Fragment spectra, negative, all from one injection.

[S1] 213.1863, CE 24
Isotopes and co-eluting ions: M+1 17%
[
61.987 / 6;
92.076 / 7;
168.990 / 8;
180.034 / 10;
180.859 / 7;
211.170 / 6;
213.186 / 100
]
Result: Tentative composition C13H25O2-. A better scan would help confirm this. Elutes at 559 s.

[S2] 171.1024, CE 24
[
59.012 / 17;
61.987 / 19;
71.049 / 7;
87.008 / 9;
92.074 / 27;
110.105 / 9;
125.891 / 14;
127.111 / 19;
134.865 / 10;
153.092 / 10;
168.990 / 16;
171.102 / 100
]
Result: Tentative composition C9H15O3-. A better scan would help confirm this. The spectrum may be mixed. Elutes at 561 s.

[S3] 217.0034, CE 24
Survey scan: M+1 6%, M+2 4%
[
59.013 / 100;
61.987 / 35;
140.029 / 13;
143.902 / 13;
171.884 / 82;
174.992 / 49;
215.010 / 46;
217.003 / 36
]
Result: Neutral losses: C2H2O to 174.992. Formula: undetermined. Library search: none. Elutes at 559 s.

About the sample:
Sample origin: Homo sapiens
Mass spectrometer: Thermo Q Exactive Orbitrap
Study design: Untargeted lipidomics of three human cell types (THP1, K562 and mobilized peripheral blood CD34+ cells) at baseline, focusing on phospholipids relevant to endosomal antiviral immunity. The design compares cell types, each with three replicates, in both ionisation polarities.
Preparation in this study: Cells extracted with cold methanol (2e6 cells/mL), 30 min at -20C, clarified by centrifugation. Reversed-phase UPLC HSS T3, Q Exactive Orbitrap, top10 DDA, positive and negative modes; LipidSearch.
Material: cultured cells
Strain: mobilized peripheral blood CD34+ cells
This injection: chromatography: Reversed phase; ACQUITY UPLC HSS T3 (150 x 2.1mm,1.8um); group: mPB-CD34+
Dataset: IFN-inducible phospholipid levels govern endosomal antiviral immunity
